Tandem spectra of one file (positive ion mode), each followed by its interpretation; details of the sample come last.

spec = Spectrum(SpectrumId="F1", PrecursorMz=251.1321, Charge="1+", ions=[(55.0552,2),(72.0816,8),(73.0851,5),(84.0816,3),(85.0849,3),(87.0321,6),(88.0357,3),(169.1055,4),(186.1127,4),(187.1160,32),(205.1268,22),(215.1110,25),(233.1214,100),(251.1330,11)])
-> Composition C10H20NO6+; not identified further. What was isolated is the M+1 isotope of that ion. It comes off at 6.8 min.

spec = Spectrum(SpectrumId="F2", PrecursorMz=132.1022, Charge="1+", ions=[(55.0550,22,"C4H7+ (C2H7NO2 lost)"),(58.9330,7),(72.0451,12,"C3H6NO+ (C3H8O lost)"),(72.0816,29,"C4H10N+ (C2H4O2 lost)"),(73.0657,10,"C4H9O+ (C2H5NO lost)"),(77.8831,8),(77.8875,6),(77.9370,6),(77.9414,6),(77.9821,5),(78.0221,6),(78.0304,6),(86.0972,100,"C5H12N+ (CH2O2 lost)"),(89.0714,5),(89.1030,6),(90.0918,33,"C4H12NO+ (C2H2O lost)"),(107.8733,8),(114.0915,63,"C6H12NO+ (H2O lost)"),(132.1021,7,"C6H14NO2+ precursor")])
-> Likely formula C6H13NO2 ([M+H]+, ion C6H14NO2+). Confidence 0.79. It comes off at 4.1 min.

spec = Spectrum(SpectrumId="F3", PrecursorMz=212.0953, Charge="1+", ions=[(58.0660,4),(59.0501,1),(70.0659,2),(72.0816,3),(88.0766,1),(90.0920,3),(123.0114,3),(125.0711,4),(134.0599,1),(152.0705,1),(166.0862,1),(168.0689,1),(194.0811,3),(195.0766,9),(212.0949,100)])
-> Ion formula probably C7H18NO4S+. The call may need more than this one scan. It comes off at 5.4 min.

spec = Spectrum(SpectrumId="F4", PrecursorMz=181.0721, Charge="1+", ions=[(67.0300,6,"C3H3N2+"),(69.0456,4,"C3H5N2+"),(77.9361,1),(78.9088,1),(83.0608,2,"C4H7N2+ (C3H2N2O2 lost)"),(86.0646,1),(86.0847,1),(93.0702,1),(108.0561,4,"C5H6N3+ (C2H3NO2 lost)"),(110.0714,4,"C5H8N3+ (C2HNO2 lost)"),(121.0766,1),(121.1010,1),(122.0591,3,"C5H6N4+•"),(124.0509,1,"C5H6N3O+ (C2H3NO lost)"),(135.0669,1,"C6H7N4+ (CH2O2 lost)"),(135.0813,1),(135.0923,5),(137.0824,2,"C6H9N4+ (CO2 lost)"),(138.0664,7,"C6H8N3O+ (HNCO lost)"),(138.0914,5),(163.0870,4),(181.0721,100,"C7H9N4O2+ precursor")])
-> [M+H]+ of C7H8N4O2; a weak lead is Theobromine, Cn1cnc2c1c(=O)[nH]c(=O)n2C or something close to it. Confidence 0.59. It comes off at 4.3 min.
Candidates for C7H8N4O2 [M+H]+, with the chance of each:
Theobromine, Cn1cnc2c1c(=O)[nH]c(=O)n2C 0.26
3,7-dimethyl-9H-purine-6,8-dione, Cn1cnc(=O)c2c1[nH]c(=O)n2C 0.13
1,6-dimethylimidazo[1,2-a][1,3,5]triazine-2,4-dione, Cc1cnc2n(C)c(=O)[nH]c(=O)n12 0.09
1,7-dimethyl-9H-purine-6,8-dione, Cn1cnc2[nH]c(=O)n(C)c2c1=O 0.06
Cn1c(O)nc2c1cnc(=O)n2C (in silico) 0.06
not listed 0.40

spec = Spectrum(SpectrumId="F5", PrecursorMz=235.1807, Charge="1+", ions=[(58.0660,6,"C3H8N+"),(86.0971,100,"C5H12N+"),(235.1806,47,"C14H23N2O+ precursor")])
-> Likely formula C14H22N2O ([M+H]+, ion C14H23N2O+). Confidence 0.99. It comes off at 6.6 min.

spec = Spectrum(SpectrumId="F6", PrecursorMz=174.1126, Charge="1+", ions=[(69.0707,4,"C5H9+"),(72.0815,8,"C4H10N+"),(86.0971,100,"C5H12N+ (C3H4O3 lost)"),(90.0555,4,"C3H8NO2+ (C5H8O lost)"),(118.0866,4),(128.1072,60,"C7H14NO+ (CH2O2 lost)"),(132.1021,42,"C6H14NO2+ (C2H2O lost)"),(156.1019,3)])
-> [M+H]+ of C8H15NO3; a weak lead is N-acetyl-l-leucine, CC(=O)NC(CC(C)C)C(=O)O or something close to it. Class: Carboxylic acids and derivatives. Confidence 0.63. It comes off at 3.6 min.
Candidates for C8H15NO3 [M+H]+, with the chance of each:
N-acetyl-l-leucine, CC(=O)NC(CC(C)C)C(=O)O 0.63
N-Acetyl-allo-isoleucine, CCC(C)C(NC(C)=O)C(=O)O 0.06
N-acetyl-d-norleucine, CCCCC(NC(C)=O)C(=O)O 0.06
not listed 0.25

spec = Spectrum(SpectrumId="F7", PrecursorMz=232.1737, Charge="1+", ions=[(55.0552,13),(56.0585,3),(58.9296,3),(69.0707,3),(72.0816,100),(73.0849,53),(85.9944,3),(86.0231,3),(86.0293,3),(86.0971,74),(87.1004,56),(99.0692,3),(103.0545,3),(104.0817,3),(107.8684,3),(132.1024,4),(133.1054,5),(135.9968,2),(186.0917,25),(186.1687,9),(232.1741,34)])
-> Likely formula C11H22N2O3 ([M+H]+, ion C11H23N2O3+). What was isolated is the M+1 isotope of that ion. Confidence 0.93. It comes off at 3.6 min.

spec = Spectrum(SpectrumId="F8", PrecursorMz=209.1174, Charge="1+", ions=[(67.0550,8,"C5H7+"),(69.0709,11,"C5H9+"),(71.0499,21,"C4H7O+"),(79.0550,46,"C6H7+"),(83.0501,5,"C5H7O+"),(91.0548,36,"C7H7+"),(93.0706,25,"C7H9+"),(95.0500,12,"C6H7O+"),(103.0548,5,"C8H7+"),(105.0703,25,"C8H9+"),(107.0499,11,"C7H7O+"),(107.0859,32,"C8H11+"),(109.0652,4,"C7H9O+"),(117.0699,5,"C9H9+ (C3H8O3 lost)"),(121.0651,29,"C8H9O+ (C4H8O2 lost)"),(121.0844,4),(121.1014,18,"C9H13+ (C3H4O3 lost)"),(125.0601,4),(131.0857,100,"C10H11+ (C2H6O3 lost)"),(145.1011,37,"C11H13+ (CH2O2 + H2O lost)"),(149.0606,23,"C9H9O2+ (C3H8O lost)"),(149.0961,70,"C10H13O+ (C2H4O2 lost)"),(153.0551,12,"C8H9O3+ (C4H8 lost)"),(163.1118,29,"C11H15O+ (CH2O2 lost)"),(165.0922,5,"C10H13O2+ (C2H4O lost)"),(167.0708,9,"C9H11O3+ (C3H6 lost)"),(191.1065,55,"C12H15O2+ (H2O lost)"),(209.1163,99,"C12H17O3+ precursor")])
-> [M+H-H2O]+ of C12H18O4; a weak lead is 12-hydroxyjasmonic acid, O=C(O)CC1CCC(=O)C1CC=CCCO or something close to it. Confidence 0.64. It comes off at 3.6 min.
Candidates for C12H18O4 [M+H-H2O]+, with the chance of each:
12-hydroxyjasmonic acid, O=C(O)CC1CCC(=O)C1CC=CCCO 0.23
4'-hydroxyjasmonic acid, CC(O)C=CCC1C(=O)CCC1CC(=O)O 0.06
not listed 0.71

spec = Spectrum(SpectrumId="F9", PrecursorMz=222.0800, Charge="1+", ions=[(57.0345,3),(58.9311,3),(82.1158,4),(85.0292,9,"C4H5O2+"),(85.8889,3),(86.0607,100,"C4H8NO+"),(89.0061,3),(89.9285,2),(89.9354,2),(103.0394,33,"C4H7O3+"),(120.0481,41,"C4H10NOS+"),(130.0656,9),(148.0760,2),(158.1176,7,"C8H16NO2+ (O2S lost)"),(163.0423,40,"C6H11O3S+ (C2H5NO lost)"),(176.0721,46),(204.1229,7),(222.0780,21,"C8H16NO4S+ precursor")])
-> Likely formula C8H15NO4S ([M+H]+, ion C8H16NO4S+). Confidence 0.90. It comes off at 4.8 min.
Candidates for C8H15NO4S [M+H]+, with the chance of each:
CC(=O)NCCSCCC(O)C(=O)O (in silico) 0.14
not listed 0.86

spec = Spectrum(SpectrumId="F10", PrecursorMz=116.0712, Charge="1+", ions=[(55.0187,10,"C3H3O+ (C2H7NO lost)"),(56.0502,3),(57.0344,2),(58.9340,2),(70.0659,86,"C4H8N+ (CH2O2 lost)"),(74.0067,13),(74.0609,7,"C3H8NO+ (C2H2O lost)"),(77.9460,2),(78.0206,2),(78.0606,2),(78.1093,2),(98.0606,28,"C5H8NO+ (H2O lost)"),(107.8766,4),(109.0290,2),(116.0709,100,"C5H10NO2+ precursor")])
-> Likely formula C5H9NO2 ([M+H]+, ion C5H10NO2+). Confidence 0.89. It comes off at 6.1 min.
Candidates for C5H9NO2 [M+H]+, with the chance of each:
Proline, O=C(O)C1CCCN1 0.46
4-iminopentanoic acid, CC(=N)CCC(=O)O 0.06
not listed 0.48

spec = Spectrum(SpectrumId="F11", PrecursorMz=231.1705, Charge="1+", ions=[(55.0551,10,"C4H7+"),(69.0706,5,"C5H9+"),(72.0815,81,"C4H10N+"),(86.0971,100,"C5H12N+"),(118.0866,3),(132.1021,7,"C6H14NO2+ (C5H9NO lost)"),(185.1650,6,"C10H21N2O+ (CH2O2 lost)"),(231.1704,22,"C11H23N2O3+ precursor")])
-> [M+H]+ of C11H22N2O3; a weak lead is ValylIsoleucine, CCC(C)C(NC(=O)C(N)C(C)C)C(=O)O or something close to it. Confidence 0.55. It comes off at 3.5 min.

spec = Spectrum(SpectrumId="F12", PrecursorMz=240.0871, Charge="1+", ions=[(67.0550,1),(77.9379,1),(78.0065,1),(78.0157,1),(78.0211,1),(87.0447,1,"C4H7O2+"),(94.0659,4,"C6H8N+"),(106.0652,1,"C7H8N+"),(111.0446,4,"C6H7O2+"),(112.0398,3,"C5H6NO2+"),(122.0604,5,"C7H8NO+"),(123.0682,19,"C7H9NO+•"),(130.0865,1),(134.0596,1),(138.0553,2,"C7H8NO2+"),(140.0354,2,"C6H6NO3+"),(148.0761,1,"C9H10NO+ (C2H4O4 lost)"),(150.0552,18,"C8H8NO2+ (C3H6O3 lost)"),(154.0499,6,"C7H8NO3+ (C4H6O2 lost)"),(166.0867,3,"C9H12NO2+ (C2H2O3 lost)"),(180.0482,1),(182.1092,1),(190.0498,1,"C10H8NO3+ (CH6O2 lost)"),(194.0814,23,"C10H12NO3+ (CH2O2 lost)"),(208.0610,1,"C10H10NO4+ (CH4O lost)"),(222.0772,8,"C11H12NO4+ (H2O lost)"),(222.1135,1),(240.0868,100,"C11H14NO5+ precursor")])
-> Likely formula C11H13NO5 ([M+H]+, ion C11H14NO5+). Confidence 0.80. The spectrum may be mixed. It comes off at 5.5 min.

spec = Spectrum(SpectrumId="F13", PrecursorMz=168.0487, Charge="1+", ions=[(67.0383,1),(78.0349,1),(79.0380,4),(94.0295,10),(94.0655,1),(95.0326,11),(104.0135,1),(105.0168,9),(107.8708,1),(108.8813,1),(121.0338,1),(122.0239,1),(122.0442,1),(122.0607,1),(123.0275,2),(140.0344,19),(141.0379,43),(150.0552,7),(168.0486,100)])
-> Composition C7H7N2O3+; not identified further. What was isolated is the M+1 isotope of that ion. It comes off at 6.1 min.

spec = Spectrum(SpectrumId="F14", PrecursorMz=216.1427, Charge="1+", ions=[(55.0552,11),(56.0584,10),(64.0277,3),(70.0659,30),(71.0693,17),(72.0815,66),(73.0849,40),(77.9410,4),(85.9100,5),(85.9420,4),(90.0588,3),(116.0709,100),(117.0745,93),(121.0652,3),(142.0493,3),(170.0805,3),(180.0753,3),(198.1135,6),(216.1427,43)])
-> Likely Valylproline, CC(C)C(N)C(=O)N1CCCC1C(=O)O or a close isomer (C10H18N2O3, [M+H]+). Class: Carboxylic acids and derivatives. What was isolated is the M+1 isotope of that ion. Confidence 0.71. It comes off at 4.9 min.

spec = Spectrum(SpectrumId="F15", PrecursorMz=276.1074, Charge="1+", ions=[(53.0395,2),(56.0503,3),(68.0502,2),(69.0342,6,"C4H5O+"),(70.0659,3),(80.0500,3),(81.0340,4,"C5H5O+"),(84.0450,9,"C4H6NO+"),(96.0449,25,"C5H6NO+"),(97.0289,5,"C5H5O2+"),(98.0605,8,"C5H8NO+"),(109.0287,5,"C6H5O2+"),(126.0552,19,"C6H8NO2+"),(138.0550,100,"C7H8NO2+"),(144.0655,21,"C6H10NO3+"),(168.0656,40,"C8H10NO3+"),(186.0762,35,"C8H12NO4+ (C3H6O3 lost)"),(276.1076,20,"C11H18NO7+ precursor")])
-> Likely N-Acetylmuramic Acid, CC(=O)NC1C(O)OC(CO)C(O)C1OC(C)C(=O)O or a close isomer (C11H19NO8, [M+H-H2O]+). Confidence 0.81. It comes off at 5.4 min.
Candidates, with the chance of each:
N-Acetylmuramic Acid, CC(=O)NC1C(O)OC(CO)C(O)C1OC(C)C(=O)O as [M+H-H2O]+ 0.38
CC(O)=NC1C2OCC(O2)C(O)C1OC(C)C(=O)O as [M+H]+ 0.13
not listed 0.49

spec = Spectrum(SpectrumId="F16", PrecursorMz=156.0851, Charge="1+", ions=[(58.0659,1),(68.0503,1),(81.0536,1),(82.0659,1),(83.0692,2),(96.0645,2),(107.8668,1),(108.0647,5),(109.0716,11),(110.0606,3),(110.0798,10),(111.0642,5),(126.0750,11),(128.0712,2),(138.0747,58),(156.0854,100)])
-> Composition C7H11N2O2+; not identified further. What was isolated is the M+1 isotope of that ion. It comes off at 4.6 min.

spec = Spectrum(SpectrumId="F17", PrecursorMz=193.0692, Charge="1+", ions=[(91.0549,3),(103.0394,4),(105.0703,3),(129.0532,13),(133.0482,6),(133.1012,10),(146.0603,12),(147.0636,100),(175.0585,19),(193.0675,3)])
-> Composition C10H10NO3+; not identified further. What was isolated is the M+1 isotope of that ion. It comes off at 5.4 min.

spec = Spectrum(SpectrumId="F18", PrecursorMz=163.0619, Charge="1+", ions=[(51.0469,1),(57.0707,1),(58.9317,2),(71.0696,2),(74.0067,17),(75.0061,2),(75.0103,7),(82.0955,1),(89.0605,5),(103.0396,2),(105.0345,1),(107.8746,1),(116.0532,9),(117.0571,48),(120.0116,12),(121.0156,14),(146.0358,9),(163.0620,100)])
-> Losses from the precursor: NH3 to 146.0358, C3H6 to 121.0156, CH2O2 to 117.0571. By mass alone: 89.0605 C4H9O2+. It comes off at 6.0 min.

spec = Spectrum(SpectrumId="F19", PrecursorMz=176.0743, Charge="1+", ions=[(56.0504,32,"C3H6N+"),(58.0660,19,"C3H8N+"),(61.0116,10,"C2H5S+"),(70.0659,3),(72.9780,3),(73.0113,19,"C3H5S+"),(73.0243,3),(74.0608,4,"C3H8NO+"),(75.9778,2),(76.0284,3),(77.9399,3),(84.0451,28,"C4H6NO+ (C3H8OS lost)"),(84.0815,10,"C5H10N+ (C2H4O2S lost)"),(85.0112,4),(87.0271,17,"C4H7S+ (C3H7NO2 lost)"),(89.0426,31,"C4H9S+ (C3H5NO2 lost)"),(90.0379,25,"C3H8NS+ (C4H6O2 lost)"),(102.0556,14,"C4H8NO2+ (C3H6S lost)"),(107.8737,3),(113.0423,10,"C6H9S+ (CH5NO2 lost)"),(116.0712,4,"C5H10NO2+ (C2H4S lost)"),(120.0664,4),(130.0687,100,"C6H12NS+ (CH2O2 lost)"),(134.0819,8),(158.0651,4),(158.0812,10),(159.0481,12,"C7H11O2S+ (NH3 lost)"),(176.0742,73,"C7H14NO2S+ precursor")])
-> Likely formula C7H13NO2S ([M+H]+, ion C7H14NO2S+). Confidence 0.76. It comes off at 5.9 min.
Candidates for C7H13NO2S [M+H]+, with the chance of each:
2,2-dimethyl-1,3-thiazinane-4-carboxylic acid, CC1(C)NC(C(=O)O)CCS1 0.28
2-ethyl-1,3-thiazinane-4-carboxylic acid, CCC1NC(C(=O)O)CCS1 0.11
not listed 0.61

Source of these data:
Organism: Homo sapiens
MS platform: Thermo Q Exactive HF hybrid Orbitrap
Clinical group: peanut allergic
Material: feces
Run details: allergic infant: Allergic 8 yrs; chromatography: HILIC; SeQuant ZIC-pHILIC (150 x 2.1 mm,5um)
Data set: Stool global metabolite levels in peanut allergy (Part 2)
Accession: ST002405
